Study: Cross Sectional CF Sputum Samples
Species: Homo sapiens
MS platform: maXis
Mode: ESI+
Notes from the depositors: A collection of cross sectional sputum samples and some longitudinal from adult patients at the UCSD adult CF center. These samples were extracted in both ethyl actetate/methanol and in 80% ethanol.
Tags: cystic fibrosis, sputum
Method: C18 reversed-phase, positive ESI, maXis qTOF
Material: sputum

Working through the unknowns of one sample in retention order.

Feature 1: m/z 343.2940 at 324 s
- 109.097: 0.10
- 119.059: 0.08
- 123.119: 0.09
- 153.066: 0.07
- 164.920: 0.06
- 165.158: 0.11
- 166.866: 0.08
- 168.901: 0.11
- 183.174: 0.12 (C12H23O+)
- 197.980: 0.07
- 210.043: 0.08
- 222.875: 0.10
- 240.007: 0.06
- 240.232: 1.00 (C15H30NO+)
- 241.105: 0.11
- 241.232: 0.25
- 242.236: 0.14
- 261.065: 0.07
- 275.144: 0.08
Assignment: Ion formula C19H39N2O3+; adduct and structure open. Class: Carboxylic acids and derivatives. A better scan would help confirm this.

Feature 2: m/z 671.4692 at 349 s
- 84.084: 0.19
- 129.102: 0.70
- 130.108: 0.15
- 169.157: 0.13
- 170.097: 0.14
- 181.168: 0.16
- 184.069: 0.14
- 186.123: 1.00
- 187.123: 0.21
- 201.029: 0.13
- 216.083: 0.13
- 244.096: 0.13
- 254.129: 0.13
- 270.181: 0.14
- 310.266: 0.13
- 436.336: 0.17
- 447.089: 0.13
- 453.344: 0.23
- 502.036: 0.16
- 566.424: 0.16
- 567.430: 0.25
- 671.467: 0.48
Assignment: By mass alone: 170.097 C12H12N+.

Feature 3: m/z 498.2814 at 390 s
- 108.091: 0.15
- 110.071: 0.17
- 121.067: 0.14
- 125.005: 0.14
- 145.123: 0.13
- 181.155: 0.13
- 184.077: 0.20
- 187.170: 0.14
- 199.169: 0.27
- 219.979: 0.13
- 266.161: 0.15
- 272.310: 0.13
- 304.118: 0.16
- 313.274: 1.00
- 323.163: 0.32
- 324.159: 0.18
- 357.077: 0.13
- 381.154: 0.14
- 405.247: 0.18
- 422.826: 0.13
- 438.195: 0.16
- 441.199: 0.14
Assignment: Tentative composition C22H45NO9P+.

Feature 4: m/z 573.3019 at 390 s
- 95.107: 0.08
- 97.102: 0.07 (C7H13+)
- 98.984: 0.11 (H4O4P+)
- 109.027: 0.07
- 109.101: 0.06 (C8H13+)
- 155.012: 0.13
- 219.976: 0.06
- 227.118: 0.07
- 239.254: 0.06
- 240.243: 0.08
- 240.954: 0.08
- 264.274: 0.08
- 272.283: 0.06
- 291.081: 0.07
- 313.273: 1.00 (C19H37O3+)
- 313.320: 0.06
- 314.281: 0.29
- 317.065: 0.07 (C9H18O10P+)
- 352.244: 0.06
- 369.233: 0.06
- 394.136: 0.07
- 401.307: 0.06
Assignment: Probably LPI 16:0, C25H49O12P, as [M+H]+.

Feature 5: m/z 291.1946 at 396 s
- 131.076: 0.09
- 139.104: 0.07
- 142.075: 0.07
- 144.095: 0.07
- 158.102: 0.08
- 175.074: 0.07 (C11H11O2+)
- 177.015: 0.07
- 177.091: 0.15 (C11H13O2+)
- 189.123: 0.14
- 191.924: 0.07
- 203.105: 0.37
- 204.115: 0.08
- 217.124: 0.13
- 217.159: 0.14 (C15H21O+)
- 218.132: 0.08
- 219.138: 0.26 (C14H19O2+)
- 219.160: 0.07
- 233.154: 0.60 (C15H21O2+)
- 234.156: 0.12
- 249.185: 1.00 (C16H25O2+)
- 250.187: 0.31
- 251.192: 0.07
Assignment: Ion formula C18H27O3+; adduct and structure open. A better scan would help confirm this.

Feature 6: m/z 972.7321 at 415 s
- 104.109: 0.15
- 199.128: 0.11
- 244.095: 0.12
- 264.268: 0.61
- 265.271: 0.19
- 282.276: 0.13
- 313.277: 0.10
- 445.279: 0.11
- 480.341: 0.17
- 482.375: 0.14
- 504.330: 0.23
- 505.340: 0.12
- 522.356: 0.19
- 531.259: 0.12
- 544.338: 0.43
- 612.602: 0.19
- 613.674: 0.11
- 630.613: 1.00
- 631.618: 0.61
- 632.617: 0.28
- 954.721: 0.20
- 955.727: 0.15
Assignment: Ion formula C54H102NO13+; adduct and structure open.

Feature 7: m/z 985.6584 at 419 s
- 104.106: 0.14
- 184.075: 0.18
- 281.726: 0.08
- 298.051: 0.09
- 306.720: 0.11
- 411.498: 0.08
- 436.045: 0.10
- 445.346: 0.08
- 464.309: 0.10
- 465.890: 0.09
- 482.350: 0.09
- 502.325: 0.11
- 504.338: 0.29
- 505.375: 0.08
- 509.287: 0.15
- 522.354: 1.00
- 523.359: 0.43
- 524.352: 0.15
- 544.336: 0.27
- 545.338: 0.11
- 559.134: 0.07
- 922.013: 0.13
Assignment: By mass alone: 104.106 C5H14NO+.

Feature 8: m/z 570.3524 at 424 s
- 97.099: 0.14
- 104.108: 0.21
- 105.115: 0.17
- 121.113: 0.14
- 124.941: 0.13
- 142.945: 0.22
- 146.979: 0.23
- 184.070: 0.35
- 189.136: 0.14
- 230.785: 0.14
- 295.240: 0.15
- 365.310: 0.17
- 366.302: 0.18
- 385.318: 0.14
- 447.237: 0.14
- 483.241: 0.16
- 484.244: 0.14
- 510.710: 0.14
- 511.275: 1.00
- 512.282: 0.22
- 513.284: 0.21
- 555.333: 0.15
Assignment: Tentative composition C28H54NNaO7P+. A better scan would help confirm this.

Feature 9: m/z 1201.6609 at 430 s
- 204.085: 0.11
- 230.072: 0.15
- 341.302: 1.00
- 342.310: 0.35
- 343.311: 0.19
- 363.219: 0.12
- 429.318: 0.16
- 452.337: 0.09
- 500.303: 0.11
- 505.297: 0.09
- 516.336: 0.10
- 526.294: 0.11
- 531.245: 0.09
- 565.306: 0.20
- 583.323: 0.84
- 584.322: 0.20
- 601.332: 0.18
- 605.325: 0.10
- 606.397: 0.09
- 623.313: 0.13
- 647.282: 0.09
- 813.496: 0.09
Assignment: Tentative composition C54H107O24P2+. This ion alone may not settle the call.

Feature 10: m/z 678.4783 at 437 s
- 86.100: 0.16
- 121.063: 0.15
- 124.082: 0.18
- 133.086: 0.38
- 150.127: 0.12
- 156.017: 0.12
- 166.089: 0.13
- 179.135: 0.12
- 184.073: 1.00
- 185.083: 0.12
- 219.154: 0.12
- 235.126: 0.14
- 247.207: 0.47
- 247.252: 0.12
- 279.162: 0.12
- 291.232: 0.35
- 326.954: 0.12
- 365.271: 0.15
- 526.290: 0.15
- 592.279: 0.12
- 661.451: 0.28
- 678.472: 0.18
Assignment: Mass differences fit NH3 to 661.451. By mass alone: 150.127 C10H16N+.

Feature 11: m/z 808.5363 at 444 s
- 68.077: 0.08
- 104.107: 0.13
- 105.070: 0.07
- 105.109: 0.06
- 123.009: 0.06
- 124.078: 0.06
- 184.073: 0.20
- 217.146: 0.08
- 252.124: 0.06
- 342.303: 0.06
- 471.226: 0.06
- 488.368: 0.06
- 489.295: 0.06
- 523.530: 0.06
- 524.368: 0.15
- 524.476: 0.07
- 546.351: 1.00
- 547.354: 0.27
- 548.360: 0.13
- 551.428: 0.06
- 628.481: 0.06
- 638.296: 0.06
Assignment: By mass alone: 105.070 C8H9+, 104.107 C5H14NO+.

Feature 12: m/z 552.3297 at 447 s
- 83.085: 0.06 (C6H11+)
- 86.097: 0.17 (C5H12N+)
- 88.040: 0.07 (C3H6NO2+)
- 95.086: 0.07 (C7H11+)
- 98.982: 0.06
- 104.109: 0.06
- 109.118: 0.07
- 124.998: 0.12
- 139.006: 0.06
- 158.991: 0.06
- 173.022: 0.06 (C3H10O6P+)
- 180.783: 0.07
- 184.074: 1.00 (C5H15NO4P+)
- 288.298: 0.06
- 294.250: 0.06
- 367.320: 0.35 (C23H43O3+)
- 367.370: 0.09
- 368.323: 0.14
- 400.973: 0.06
- 461.263: 0.07
- 462.268: 0.12
- 529.099: 0.06
Assignment: Tentative composition C26H51NO9P+.

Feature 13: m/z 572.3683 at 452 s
- 91.951: 0.13
- 104.107: 0.58 (C5H14NO+)
- 133.089: 0.11
- 133.107: 0.12
- 135.112: 0.12
- 146.984: 0.57 (C4H4O4P+)
- 167.981: 0.14
- 221.137: 0.12
- 264.280: 0.13
- 277.100: 0.11
- 283.269: 0.11
- 367.322: 0.24 (C23H43O3+)
- 426.094: 0.11
- 449.231: 0.12
- 450.228: 0.12
- 465.232: 0.13
- 469.263: 0.17
- 513.294: 1.00 (C25H47NaO7P+)
- 513.340: 0.16
- 513.371: 0.20 (C27H55NaO5P+)
- 514.298: 0.44
- 572.372: 0.13 (C28H56NNaO7P+ (precursor))
Assignment: Tentative composition C28H56NNaO7P+. Class: Glycerophospholipids.

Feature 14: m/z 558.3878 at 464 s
- 84.077: 0.12
- 95.086: 0.11 (C7H11+)
- 104.108: 0.25
- 105.113: 0.12
- 106.114: 0.11
- 123.114: 0.10
- 140.065: 0.11
- 146.979: 0.19
- 198.978: 0.17
- 216.982: 0.09
- 244.876: 0.11
- 270.316: 0.10 (C18H40N+)
- 315.259: 0.12
- 333.205: 0.09
- 437.216: 0.14
- 443.289: 0.11 (C22H45NaO5P+)
- 455.292: 0.10
- 497.304: 0.24
- 499.315: 1.00 (C25H49NaO6P+)
- 500.322: 0.55
- 501.329: 0.10 (C25H51NaO6P+)
- 555.571: 0.10
Assignment: Tentative composition C28H58NNaO6P+.
Candidates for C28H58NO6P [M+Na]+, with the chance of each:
- CCCCCCCCCCCCCCCCCCOCC(CP(=O)([O-])OCC[N+](C)(C)C)OC(C)=O 38%
- CCCCCCCCCCCCCCCCCCOCC(COP(=O)([O-])CC[N+](C)(C)C)OC(C)=O 4%
- something else 58%

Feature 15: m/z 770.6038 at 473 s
- 84.964: 0.12
- 88.064: 0.12
- 88.956: 0.10
- 184.073: 1.00 (C5H15NO4P+)
- 185.076: 0.11
- 186.076: 0.15
- 195.126: 0.12 (C11H17NO2+•)
- 265.167: 0.11 (C15H23NO3+•)
- 292.167: 0.18 (C13H27NO4P+)
- 309.117: 0.11
- 361.184: 0.11
- 375.232: 0.10
- 385.272: 0.10
- 386.259: 0.10
- 398.898: 0.12
- 591.177: 0.11
- 626.504: 0.10
- 668.529: 0.12 (C43H73O3P+•)
- 694.528: 0.11 (C41H75O6P+•)
- 711.538: 0.24
- 727.541: 0.11
- 768.599: 0.19
Assignment: Tentative composition C44H85NO7P+. Class: Glycerophospholipids.

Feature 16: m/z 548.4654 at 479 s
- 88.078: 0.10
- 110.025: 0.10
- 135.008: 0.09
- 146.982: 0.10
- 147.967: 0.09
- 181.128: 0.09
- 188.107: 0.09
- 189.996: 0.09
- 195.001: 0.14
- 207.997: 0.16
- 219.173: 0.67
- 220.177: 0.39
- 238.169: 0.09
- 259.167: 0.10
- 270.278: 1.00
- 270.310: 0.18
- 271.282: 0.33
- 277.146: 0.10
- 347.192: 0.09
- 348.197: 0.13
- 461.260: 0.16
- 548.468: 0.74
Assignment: Unassigned.

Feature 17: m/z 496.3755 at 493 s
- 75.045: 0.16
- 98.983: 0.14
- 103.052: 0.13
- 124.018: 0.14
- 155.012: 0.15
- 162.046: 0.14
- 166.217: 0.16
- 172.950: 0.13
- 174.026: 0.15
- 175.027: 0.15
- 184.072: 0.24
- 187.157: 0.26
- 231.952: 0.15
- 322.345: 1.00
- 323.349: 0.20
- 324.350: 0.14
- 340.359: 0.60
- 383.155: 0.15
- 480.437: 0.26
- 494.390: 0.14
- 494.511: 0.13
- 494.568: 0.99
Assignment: Tentative composition C25H55NO6P+.

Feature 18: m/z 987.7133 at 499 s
- 120.081: 0.16 (C8H10N+)
- 140.062: 0.12
- 155.013: 0.13
- 337.103: 0.12
- 341.354: 0.12 (C21H45N2O+)
- 367.002: 0.12
- 476.371: 0.12
- 477.343: 0.14
- 494.359: 1.00 (C25H53NO6P+)
- 495.365: 0.73
- 495.466: 0.12
- 496.369: 0.26
- 515.361: 0.12
- 538.326: 0.13
- 611.878: 0.14
- 628.612: 0.12
- 630.616: 0.20 (C42H80NO2+)
- 648.634: 0.14
- 652.477: 0.16
- 666.637: 0.22 (C42H84NO4+)
- 668.652: 0.16 (C42H86NO4+)
- 755.548: 0.15
Assignment: Tentative composition C50H105N2O12P2+. This ion alone may not settle the call.

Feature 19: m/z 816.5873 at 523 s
- 87.104: 0.08
- 139.111: 0.09 (C9H15O+)
- 146.984: 0.08 (C4H4O4P+)
- 165.128: 0.09 (C11H17O+)
- 175.032: 0.09
- 181.152: 0.08
- 184.073: 1.00
- 185.082: 0.11 (C9H13O4+)
- 245.225: 0.08
- 266.087: 0.09
- 274.096: 0.09
- 444.344: 0.09
- 613.553: 0.09
- 634.520: 0.11
- 637.539: 0.09
- 695.382: 0.08
- 699.472: 0.09 (C40H69NaO6P+)
- 757.512: 0.13 (C43H75NaO7P+)
- 759.540: 0.11
- 813.624: 0.10
- 814.634: 0.10
- 816.588: 0.17 (C46H84NNaO7P+ (precursor))
Assignment: Tentative composition C46H84NNaO7P+. Class: Glycerophospholipids. This ion alone may not settle the call.

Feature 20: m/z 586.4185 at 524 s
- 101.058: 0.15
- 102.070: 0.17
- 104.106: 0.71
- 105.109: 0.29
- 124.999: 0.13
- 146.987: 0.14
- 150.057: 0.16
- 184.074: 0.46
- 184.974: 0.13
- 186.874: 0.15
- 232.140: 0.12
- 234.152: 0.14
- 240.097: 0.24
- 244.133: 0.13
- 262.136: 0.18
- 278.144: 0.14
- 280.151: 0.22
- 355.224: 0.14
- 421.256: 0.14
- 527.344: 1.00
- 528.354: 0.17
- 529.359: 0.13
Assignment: Probably LPC O-22:1, C30H62NO6P, as [M+Na]+.

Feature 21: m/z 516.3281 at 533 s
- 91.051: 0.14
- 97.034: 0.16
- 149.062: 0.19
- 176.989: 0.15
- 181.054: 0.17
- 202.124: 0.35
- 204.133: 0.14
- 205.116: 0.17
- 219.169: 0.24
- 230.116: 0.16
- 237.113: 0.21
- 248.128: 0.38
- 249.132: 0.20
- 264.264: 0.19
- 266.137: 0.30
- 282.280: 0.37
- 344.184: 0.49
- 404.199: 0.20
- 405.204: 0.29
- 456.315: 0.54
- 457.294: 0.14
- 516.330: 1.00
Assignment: No confident match or formula.

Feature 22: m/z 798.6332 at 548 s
- 48.032: 0.04
- 87.102: 0.04
- 104.112: 0.04
- 134.019: 0.04
- 146.986: 0.06
- 184.073: 1.00 (C5H15NO4P+)
- 185.075: 0.18
- 186.081: 0.10
- 289.276: 0.04
- 385.284: 0.06 (C22H42O3P+)
- 389.305: 0.03
- 619.470: 0.05 (C34H68O7P+)
- 645.378: 0.04
- 666.483: 0.07
- 726.563: 0.06
- 735.528: 0.05
- 737.439: 0.04
- 794.593: 0.06
- 795.601: 0.16
- 796.540: 0.05
- 796.615: 0.15
- 798.634: 0.06 (C46H89NO7P+ (precursor))
Assignment: C46H89NO7P+; most likely C46H88NO7P as [M+H]+. No structure assigned. Class: Glycerophospholipids.
